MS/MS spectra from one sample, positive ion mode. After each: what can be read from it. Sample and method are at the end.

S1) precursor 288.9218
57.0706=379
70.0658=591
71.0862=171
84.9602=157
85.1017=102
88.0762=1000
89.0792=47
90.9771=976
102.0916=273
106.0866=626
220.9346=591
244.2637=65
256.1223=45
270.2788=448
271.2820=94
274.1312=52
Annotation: Reads as inorganic or metal-containing ion. A better scan would help confirm this. Estimated probability 0.78. The spectrum may be mixed. Retention time: 6.9 min. CE 40.

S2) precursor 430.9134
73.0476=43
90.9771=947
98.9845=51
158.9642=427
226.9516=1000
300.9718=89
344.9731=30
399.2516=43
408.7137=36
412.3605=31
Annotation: Probably not a sample metabolite as such: salt cluster ion, C6H6O12Na7+. Estimated probability 0.84. The spectrum may be mixed. Retention time: 7.0 min. CE 40.

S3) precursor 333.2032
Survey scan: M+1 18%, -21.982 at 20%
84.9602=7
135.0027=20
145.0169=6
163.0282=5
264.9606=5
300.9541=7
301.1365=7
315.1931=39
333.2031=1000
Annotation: Ion formula probably C18H30NaO4+. Retention time: 7.0 min. CE 40.

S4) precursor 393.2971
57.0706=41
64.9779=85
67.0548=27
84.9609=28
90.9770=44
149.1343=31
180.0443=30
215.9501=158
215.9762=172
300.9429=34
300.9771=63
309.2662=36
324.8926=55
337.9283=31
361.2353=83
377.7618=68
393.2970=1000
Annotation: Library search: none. No confident formula. Small ions: 67.0548 C5H7+, 57.0706 C4H9+. The spectrum may be mixed. Retention time: 6.9 min. CE 40.

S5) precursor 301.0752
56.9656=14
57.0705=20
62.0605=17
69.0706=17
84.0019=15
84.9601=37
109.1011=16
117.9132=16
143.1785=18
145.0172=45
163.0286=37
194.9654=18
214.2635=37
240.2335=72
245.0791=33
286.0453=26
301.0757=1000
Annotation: Ion formula probably C18H15NaOP+. Another ion of the same compound would help confirm this. The spectrum may be mixed. Retention time: 7.0 min. CE 40.

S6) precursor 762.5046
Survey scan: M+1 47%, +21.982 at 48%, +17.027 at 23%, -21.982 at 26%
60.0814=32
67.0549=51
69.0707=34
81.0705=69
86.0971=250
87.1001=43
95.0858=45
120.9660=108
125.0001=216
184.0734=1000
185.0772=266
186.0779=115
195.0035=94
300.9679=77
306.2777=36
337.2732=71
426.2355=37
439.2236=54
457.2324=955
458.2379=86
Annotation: Ion formula probably C41H74NNaO8P+. Estimated probability 0.57. Retention time: 7.0 min. CE 40.

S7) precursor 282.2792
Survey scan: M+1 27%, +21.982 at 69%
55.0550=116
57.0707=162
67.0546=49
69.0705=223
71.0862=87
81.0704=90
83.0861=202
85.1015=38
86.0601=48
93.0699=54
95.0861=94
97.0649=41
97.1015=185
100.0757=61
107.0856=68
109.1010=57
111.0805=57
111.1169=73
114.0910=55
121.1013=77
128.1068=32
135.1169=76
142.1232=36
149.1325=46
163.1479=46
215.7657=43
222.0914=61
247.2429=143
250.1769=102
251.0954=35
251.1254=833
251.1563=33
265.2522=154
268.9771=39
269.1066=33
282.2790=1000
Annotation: Ion formula C18H36NO+; adduct and structure open. Class: Fatty Acyls. Estimated probability 0.99. Retention time: 7.0 min. CE 40.

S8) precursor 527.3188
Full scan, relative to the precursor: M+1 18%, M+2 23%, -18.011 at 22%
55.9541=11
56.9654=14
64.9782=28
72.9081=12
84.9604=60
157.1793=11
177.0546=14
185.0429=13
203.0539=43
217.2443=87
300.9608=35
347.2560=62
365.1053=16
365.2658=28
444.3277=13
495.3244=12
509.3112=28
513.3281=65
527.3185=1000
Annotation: Main product ions: 347.2560 C20H36NaO3+, 203.0539 C6H12NaO6+. Ion formula probably C26H48NaO9+. Retention time: 6.9 min. CE 40.

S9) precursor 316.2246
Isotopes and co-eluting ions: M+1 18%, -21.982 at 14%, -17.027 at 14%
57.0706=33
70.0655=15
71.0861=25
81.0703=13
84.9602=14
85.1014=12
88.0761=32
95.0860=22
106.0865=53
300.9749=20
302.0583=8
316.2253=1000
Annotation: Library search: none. Ranked ion formulas (unconfirmed): C18H31NNaO2+ (score 0.24, explains 78%). Small ions: 106.0865 C4H12NO2+, 95.0860 C7H11+, 88.0761 C4H10NO+, 85.1014 C6H13+, 81.0703 C6H9+, 71.0861 C5H11+, 70.0655 C4H8N+, 57.0706 C4H9+. Retention time: 7.0 min. CE 40.

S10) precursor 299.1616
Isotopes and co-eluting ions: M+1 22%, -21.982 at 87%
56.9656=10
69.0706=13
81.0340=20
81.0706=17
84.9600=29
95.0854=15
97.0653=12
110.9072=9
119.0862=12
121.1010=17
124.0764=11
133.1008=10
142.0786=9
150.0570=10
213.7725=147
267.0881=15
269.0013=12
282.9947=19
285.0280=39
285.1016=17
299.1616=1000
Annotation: Ion formula C17H24NaO3+; adduct and structure open. Another ion of the same compound would help confirm this. Retention time: 7.0 min. CE 40.

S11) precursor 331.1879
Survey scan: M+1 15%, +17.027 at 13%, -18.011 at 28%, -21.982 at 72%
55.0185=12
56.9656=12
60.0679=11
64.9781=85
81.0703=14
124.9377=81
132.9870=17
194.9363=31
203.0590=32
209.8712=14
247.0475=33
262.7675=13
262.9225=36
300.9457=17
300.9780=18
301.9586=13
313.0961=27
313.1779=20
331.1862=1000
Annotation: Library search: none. No confident formula. Neutral losses: H2O to 313.1779. Small ions: 81.0703 C6H9+, 55.0185 C3H3O+. Retention time: 7.0 min. CE 40.

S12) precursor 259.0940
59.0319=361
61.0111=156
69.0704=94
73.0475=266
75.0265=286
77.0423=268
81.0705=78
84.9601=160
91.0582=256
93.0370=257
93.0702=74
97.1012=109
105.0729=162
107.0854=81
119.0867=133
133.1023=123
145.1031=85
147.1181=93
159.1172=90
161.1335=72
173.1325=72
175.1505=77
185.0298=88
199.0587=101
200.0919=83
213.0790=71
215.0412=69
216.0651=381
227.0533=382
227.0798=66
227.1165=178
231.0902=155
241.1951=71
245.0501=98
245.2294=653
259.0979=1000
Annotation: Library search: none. No confident formula. Small ions: 159.1172 C12H15+, 133.1023 C10H13+, 119.0867 C9H11+, 107.0854 C8H11+, 97.1012 C7H13+, 93.0702 C7H9+, 81.0705 C6H9+, 69.0704 C5H9+. The spectrum may be mixed. Retention time: 7.0 min. CE 40.

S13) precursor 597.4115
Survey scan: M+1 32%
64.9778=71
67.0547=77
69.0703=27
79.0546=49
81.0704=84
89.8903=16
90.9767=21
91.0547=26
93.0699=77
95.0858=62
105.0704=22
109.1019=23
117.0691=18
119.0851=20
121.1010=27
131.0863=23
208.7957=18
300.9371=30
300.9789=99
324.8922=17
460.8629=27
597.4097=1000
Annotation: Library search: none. No confident formula. Small ions: 121.1010 C9H13+, 95.0858 C7H11+, 93.0699 C7H9+, 91.0547 C7H7+, 81.0704 C6H9+, 79.0546 C6H7+, 69.0703 C5H9+, 67.0547 C5H7+. Retention time: 7.0 min. CE 40.

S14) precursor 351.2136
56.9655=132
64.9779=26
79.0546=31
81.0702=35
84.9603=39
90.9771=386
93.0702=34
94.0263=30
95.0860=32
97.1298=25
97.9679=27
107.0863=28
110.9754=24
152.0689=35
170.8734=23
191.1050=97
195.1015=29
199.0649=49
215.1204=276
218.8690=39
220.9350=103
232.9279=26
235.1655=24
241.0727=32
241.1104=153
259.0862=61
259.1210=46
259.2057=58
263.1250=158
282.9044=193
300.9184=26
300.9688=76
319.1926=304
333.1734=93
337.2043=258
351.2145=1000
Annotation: Assigned ions: 263.1250 C13H20NaO4+, 259.2057 C18H27O+, 191.1050 C10H16NaO2+, 95.0860 C7H11+, 93.0702 C7H9+, 81.0702 C6H9+. Ion formula probably C18H32NaO5+. The spectrum may be mixed. Retention time: 7.0 min. CE 40.

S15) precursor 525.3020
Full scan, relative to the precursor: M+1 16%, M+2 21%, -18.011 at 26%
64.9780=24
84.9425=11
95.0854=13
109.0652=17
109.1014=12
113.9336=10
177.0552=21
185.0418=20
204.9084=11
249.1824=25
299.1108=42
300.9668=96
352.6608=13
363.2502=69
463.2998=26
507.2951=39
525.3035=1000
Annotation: Ion C26H46NaO9+, likely [M+Na]+ of C26H46O9; structure open. Estimated probability 0.94. Retention time: 6.9 min. CE 40.

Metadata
Species: Triticum aestivum
MS platform: Thermo Q Exactive HF-X Orbitrap
Extract: 80% methanol
Strain: Zhengmai 7698
Material: grain
Method: positive polarity, C18
This injection: chromatography: Reversed phase; Thermo Hypersil GOLD C18 (100 x 2.1mm, 1.9um); sample source: wheat grains
Title: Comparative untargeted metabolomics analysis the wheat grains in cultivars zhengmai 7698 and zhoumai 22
